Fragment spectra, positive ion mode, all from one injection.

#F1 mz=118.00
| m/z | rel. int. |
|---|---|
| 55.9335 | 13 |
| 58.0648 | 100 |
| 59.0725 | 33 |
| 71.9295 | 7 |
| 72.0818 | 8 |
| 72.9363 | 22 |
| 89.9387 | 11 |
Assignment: Reads as inorganic or metal-containing ion. A better scan would help confirm this. Confidence 0.78. It comes off at 3.7 min.

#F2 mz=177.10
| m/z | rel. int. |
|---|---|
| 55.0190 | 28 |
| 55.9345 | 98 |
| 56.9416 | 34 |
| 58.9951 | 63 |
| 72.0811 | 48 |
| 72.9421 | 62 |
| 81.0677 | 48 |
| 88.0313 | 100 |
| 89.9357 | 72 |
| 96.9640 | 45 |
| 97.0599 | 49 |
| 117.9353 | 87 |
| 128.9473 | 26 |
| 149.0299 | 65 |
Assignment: By mass alone: 72.0811 C4H10N+. It comes off at 3.7 min.

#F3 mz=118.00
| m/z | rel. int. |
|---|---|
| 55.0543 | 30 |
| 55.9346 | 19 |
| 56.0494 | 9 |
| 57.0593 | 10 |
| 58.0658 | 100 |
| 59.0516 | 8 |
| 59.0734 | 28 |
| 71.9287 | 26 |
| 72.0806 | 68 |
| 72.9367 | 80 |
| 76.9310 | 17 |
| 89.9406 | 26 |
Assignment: Reads as inorganic or metal-containing ion. A better scan would help confirm this. Confidence 0.78. It comes off at 3.7 min.

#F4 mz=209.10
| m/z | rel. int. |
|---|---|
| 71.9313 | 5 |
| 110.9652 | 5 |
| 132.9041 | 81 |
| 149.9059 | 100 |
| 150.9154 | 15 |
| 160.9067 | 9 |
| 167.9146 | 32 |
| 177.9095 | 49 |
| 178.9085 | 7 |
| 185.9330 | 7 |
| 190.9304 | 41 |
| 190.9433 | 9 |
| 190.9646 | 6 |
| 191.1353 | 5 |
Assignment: Reads as inorganic or metal-containing ion. Confidence 0.80. It comes off at 3.7 min.

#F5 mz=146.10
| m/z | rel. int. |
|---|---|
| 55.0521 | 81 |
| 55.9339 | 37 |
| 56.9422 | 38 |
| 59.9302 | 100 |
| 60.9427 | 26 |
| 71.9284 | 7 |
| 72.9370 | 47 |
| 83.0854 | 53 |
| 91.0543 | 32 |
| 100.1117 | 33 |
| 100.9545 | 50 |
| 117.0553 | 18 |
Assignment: Reads as inorganic or metal-containing ion. A better scan would help confirm this. Confidence 0.78. It comes off at 3.6 min.

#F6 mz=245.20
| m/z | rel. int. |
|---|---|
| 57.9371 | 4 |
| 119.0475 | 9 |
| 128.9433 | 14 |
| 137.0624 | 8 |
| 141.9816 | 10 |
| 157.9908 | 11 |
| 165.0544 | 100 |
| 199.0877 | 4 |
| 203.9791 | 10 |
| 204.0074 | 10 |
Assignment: Reads as inorganic or metal-containing ion. A better scan would help confirm this. Confidence 0.78. It comes off at 3.7 min.

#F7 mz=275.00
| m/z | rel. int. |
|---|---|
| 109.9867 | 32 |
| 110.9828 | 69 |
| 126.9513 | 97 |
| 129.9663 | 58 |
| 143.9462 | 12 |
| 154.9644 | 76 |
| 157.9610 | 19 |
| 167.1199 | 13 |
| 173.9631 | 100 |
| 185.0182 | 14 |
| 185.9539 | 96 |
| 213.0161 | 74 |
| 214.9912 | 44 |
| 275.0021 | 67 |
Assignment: Reads as inorganic or metal-containing ion. A better scan would help confirm this. Confidence 0.78. It comes off at 3.7 min.

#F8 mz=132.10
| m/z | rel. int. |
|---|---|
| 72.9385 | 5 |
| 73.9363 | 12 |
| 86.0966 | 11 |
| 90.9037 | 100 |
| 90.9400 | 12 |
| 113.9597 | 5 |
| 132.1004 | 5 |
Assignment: No annotation. The spectrum may be mixed. It comes off at 3.6 min.

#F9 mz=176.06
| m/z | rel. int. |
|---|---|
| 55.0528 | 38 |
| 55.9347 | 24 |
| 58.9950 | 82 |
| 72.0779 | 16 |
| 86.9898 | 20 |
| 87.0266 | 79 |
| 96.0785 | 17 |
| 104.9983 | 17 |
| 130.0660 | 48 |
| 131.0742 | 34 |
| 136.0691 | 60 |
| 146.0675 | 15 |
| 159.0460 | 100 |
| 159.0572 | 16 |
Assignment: Reads as inorganic or metal-containing ion. A better scan would help confirm this. Confidence 0.78. It comes off at 3.7 min.

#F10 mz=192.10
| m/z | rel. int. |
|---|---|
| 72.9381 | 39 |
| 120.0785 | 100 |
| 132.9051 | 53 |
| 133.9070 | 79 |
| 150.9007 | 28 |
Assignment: Reads as inorganic or metal-containing ion. A better scan would help confirm this. Confidence 0.78. It comes off at 3.7 min.

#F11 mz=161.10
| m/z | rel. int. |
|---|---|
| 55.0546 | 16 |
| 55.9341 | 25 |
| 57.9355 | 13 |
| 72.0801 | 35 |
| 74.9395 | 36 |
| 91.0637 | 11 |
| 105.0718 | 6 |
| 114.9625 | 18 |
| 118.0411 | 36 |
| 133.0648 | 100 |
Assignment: Reads as inorganic or metal-containing ion. A better scan would help confirm this. Confidence 0.78. It comes off at 3.7 min.

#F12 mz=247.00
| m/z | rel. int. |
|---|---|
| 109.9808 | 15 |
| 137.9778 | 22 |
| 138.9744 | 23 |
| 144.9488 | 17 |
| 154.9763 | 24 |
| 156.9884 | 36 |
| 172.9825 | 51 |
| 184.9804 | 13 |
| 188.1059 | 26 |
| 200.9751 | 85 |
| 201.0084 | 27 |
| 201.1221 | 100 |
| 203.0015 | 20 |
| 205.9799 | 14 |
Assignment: Reads as inorganic or metal-containing ion. A better scan would help confirm this. Confidence 0.78. It comes off at 3.7 min.

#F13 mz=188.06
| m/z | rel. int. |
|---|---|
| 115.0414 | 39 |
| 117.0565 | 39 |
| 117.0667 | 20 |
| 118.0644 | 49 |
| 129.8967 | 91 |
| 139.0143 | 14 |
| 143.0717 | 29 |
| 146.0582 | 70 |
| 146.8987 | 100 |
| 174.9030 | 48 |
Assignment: Reads as inorganic or metal-containing ion. A better scan would help confirm this. Confidence 0.78. It comes off at 3.7 min.

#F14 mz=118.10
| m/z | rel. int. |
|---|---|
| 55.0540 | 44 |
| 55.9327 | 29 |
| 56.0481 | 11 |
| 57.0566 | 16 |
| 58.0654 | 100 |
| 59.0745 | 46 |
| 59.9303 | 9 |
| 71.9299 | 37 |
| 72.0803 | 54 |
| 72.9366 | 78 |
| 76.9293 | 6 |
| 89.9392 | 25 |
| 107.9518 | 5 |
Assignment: Unknown. It comes off at 3.6 min.

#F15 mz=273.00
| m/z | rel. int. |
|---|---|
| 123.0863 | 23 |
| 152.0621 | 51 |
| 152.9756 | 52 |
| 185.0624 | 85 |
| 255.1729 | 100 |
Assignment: Reads as inorganic or metal-containing ion. A better scan would help confirm this. Confidence 0.78. It comes off at 3.7 min.

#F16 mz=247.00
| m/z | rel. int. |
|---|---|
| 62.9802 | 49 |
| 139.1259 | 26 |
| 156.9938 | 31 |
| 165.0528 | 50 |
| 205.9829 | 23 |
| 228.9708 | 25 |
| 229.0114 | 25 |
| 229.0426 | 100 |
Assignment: Reads as inorganic or metal-containing ion. A better scan would help confirm this. Confidence 0.78. It comes off at 3.7 min.

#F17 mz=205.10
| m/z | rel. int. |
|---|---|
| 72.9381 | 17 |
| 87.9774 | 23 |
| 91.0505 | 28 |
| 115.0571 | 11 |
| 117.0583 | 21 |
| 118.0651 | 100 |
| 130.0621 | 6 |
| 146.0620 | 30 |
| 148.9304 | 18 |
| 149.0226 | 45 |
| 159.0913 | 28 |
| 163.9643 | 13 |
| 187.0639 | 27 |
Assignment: No confident match or formula. It comes off at 3.7 min.

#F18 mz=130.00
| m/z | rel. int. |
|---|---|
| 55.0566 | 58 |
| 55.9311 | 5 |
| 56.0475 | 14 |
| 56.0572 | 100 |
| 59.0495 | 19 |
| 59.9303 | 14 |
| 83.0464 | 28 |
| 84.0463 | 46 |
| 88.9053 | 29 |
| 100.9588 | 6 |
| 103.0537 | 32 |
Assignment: Reads as inorganic or metal-containing ion. A better scan would help confirm this. Confidence 0.78. It comes off at 3.7 min.

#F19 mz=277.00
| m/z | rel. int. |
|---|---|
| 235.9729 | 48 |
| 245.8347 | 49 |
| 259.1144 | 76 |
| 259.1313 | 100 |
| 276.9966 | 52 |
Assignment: Reads as inorganic or metal-containing ion. A better scan would help confirm this. Confidence 0.78. It comes off at 3.7 min.

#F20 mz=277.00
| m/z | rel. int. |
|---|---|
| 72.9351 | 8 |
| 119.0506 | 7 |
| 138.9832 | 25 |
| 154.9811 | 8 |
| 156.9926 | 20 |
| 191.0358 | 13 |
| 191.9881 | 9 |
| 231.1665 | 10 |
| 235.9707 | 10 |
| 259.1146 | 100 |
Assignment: Reads as inorganic or metal-containing ion. A better scan would help confirm this. Confidence 0.78. It comes off at 3.7 min.

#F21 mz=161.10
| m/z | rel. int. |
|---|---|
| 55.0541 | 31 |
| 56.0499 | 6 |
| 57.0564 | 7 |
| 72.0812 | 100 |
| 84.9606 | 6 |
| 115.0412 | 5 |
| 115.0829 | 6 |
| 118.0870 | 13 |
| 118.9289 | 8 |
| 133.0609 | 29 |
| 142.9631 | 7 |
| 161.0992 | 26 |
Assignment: Reads as inorganic or metal-containing ion. A better scan would help confirm this. Confidence 0.78. It comes off at 3.6 min.

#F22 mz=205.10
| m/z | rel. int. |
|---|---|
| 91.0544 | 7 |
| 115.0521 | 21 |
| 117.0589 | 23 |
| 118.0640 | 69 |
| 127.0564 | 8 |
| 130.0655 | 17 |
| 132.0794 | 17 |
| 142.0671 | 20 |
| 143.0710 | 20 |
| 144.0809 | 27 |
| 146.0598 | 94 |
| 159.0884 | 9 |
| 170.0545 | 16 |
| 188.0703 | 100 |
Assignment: By mass alone: 91.0544 C7H7+. It comes off at 3.7 min.

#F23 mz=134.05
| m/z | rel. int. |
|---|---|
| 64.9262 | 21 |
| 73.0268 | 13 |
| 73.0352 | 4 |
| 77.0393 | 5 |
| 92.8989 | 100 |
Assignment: Reads as inorganic or metal-containing ion. A better scan would help confirm this. Confidence 0.78. It comes off at 3.7 min.

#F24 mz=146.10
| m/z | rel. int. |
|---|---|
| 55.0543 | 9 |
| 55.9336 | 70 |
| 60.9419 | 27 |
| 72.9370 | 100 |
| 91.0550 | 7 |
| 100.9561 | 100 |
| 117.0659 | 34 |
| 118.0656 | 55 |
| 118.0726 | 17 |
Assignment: Reads as inorganic or metal-containing ion. Confidence 0.80. It comes off at 3.7 min.

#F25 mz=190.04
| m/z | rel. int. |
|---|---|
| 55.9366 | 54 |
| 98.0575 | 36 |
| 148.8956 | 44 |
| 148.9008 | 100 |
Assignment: Reads as inorganic or metal-containing ion. A better scan would help confirm this. Confidence 0.78. It comes off at 3.7 min.

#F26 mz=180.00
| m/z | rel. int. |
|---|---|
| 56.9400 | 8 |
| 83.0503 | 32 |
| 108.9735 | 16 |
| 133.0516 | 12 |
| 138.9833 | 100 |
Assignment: Reads as inorganic or metal-containing ion. Confidence 0.80. It comes off at 3.7 min.

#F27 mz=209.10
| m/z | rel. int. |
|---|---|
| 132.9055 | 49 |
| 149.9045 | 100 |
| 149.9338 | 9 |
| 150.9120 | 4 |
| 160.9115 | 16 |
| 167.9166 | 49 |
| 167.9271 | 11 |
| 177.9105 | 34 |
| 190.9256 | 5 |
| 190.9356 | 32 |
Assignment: Reads as inorganic or metal-containing ion. Confidence 0.80. It comes off at 3.7 min.

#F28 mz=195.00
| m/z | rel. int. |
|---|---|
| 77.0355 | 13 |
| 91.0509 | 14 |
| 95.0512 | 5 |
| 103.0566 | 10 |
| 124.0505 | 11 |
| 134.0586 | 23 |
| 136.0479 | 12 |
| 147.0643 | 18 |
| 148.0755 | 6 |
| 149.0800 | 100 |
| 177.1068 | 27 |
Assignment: Reads as inorganic or metal-containing ion. A better scan would help confirm this. Confidence 0.78. It comes off at 3.7 min.

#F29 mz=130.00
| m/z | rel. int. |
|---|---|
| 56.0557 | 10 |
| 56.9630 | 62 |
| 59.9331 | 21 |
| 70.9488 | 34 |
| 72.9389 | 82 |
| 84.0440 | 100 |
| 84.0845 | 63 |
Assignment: Reads as inorganic or metal-containing ion. A better scan would help confirm this. Confidence 0.78. It comes off at 3.7 min.

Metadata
Organism or sample type: Mus musculus
Acquired on: ABI Sciex 5600 TripleTOF
Treatment: none (chow diet)
Genotype: wild type
Material: serum
This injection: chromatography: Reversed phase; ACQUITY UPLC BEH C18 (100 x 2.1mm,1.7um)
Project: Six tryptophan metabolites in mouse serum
